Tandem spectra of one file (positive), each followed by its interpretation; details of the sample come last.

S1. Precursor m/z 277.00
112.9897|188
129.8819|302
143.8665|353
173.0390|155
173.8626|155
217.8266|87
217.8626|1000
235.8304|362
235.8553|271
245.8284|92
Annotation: Likely inorganic or metal-containing ion. This scan alone may not settle the call. RT 7.7 min.

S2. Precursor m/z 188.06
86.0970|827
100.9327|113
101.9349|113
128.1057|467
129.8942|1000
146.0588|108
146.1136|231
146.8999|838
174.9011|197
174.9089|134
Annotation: Likely inorganic or metal-containing ion. This scan alone may not settle the call. RT 7.7 min.

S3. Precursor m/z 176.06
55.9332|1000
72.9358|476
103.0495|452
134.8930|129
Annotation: Likely inorganic or metal-containing ion. This scan alone may not settle the call. RT 7.7 min.

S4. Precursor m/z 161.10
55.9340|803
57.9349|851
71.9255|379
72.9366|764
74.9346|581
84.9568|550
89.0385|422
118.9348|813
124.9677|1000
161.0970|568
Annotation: Likely inorganic or metal-containing ion. This scan alone may not settle the call. RT 7.7 min.

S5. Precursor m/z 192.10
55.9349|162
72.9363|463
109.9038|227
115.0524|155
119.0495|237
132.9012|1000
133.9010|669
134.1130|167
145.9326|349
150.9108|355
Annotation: Likely inorganic or metal-containing ion. RT 7.7 min.

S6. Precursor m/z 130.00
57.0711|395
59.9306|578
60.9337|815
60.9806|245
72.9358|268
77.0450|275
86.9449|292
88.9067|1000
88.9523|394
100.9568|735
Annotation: Likely inorganic or metal-containing ion. RT 7.7 min.

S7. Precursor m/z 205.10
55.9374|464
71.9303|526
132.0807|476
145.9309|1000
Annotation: Likely inorganic or metal-containing ion. This scan alone may not settle the call. RT 7.7 min.

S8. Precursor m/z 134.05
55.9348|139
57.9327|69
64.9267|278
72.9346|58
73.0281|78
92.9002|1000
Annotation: Likely inorganic or metal-containing ion. This scan alone may not settle the call. RT 7.7 min.

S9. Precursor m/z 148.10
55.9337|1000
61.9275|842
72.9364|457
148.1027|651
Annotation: Likely inorganic or metal-containing ion. This scan alone may not settle the call. RT 7.7 min.

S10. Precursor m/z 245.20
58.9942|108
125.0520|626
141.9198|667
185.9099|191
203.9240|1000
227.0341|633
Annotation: Likely inorganic or metal-containing ion. This scan alone may not settle the call. RT 7.7 min.

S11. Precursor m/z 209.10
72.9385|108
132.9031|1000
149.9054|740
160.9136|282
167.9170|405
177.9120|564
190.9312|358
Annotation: Likely inorganic or metal-containing ion. The spectrum may be mixed. RT 7.7 min.

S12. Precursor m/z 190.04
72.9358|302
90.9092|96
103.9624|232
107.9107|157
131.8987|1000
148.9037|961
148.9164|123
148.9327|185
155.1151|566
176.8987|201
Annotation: Likely inorganic or metal-containing ion. RT 7.7 min.

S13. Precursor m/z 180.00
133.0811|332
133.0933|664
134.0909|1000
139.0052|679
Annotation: Likely inorganic or metal-containing ion. This scan alone may not settle the call. RT 7.7 min.

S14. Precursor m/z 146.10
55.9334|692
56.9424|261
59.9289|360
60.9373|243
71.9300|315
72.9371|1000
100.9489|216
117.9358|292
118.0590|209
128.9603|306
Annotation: Likely inorganic or metal-containing ion. RT 7.7 min.

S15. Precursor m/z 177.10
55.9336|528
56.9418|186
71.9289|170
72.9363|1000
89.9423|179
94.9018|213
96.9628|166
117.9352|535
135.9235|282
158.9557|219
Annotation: Likely inorganic or metal-containing ion. RT 7.7 min.

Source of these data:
Organism: Mus musculus
MS platform: ABI Sciex 5600 TripleTOF
Treatment: PCB126
Material: serum
Genotype: wild type
Run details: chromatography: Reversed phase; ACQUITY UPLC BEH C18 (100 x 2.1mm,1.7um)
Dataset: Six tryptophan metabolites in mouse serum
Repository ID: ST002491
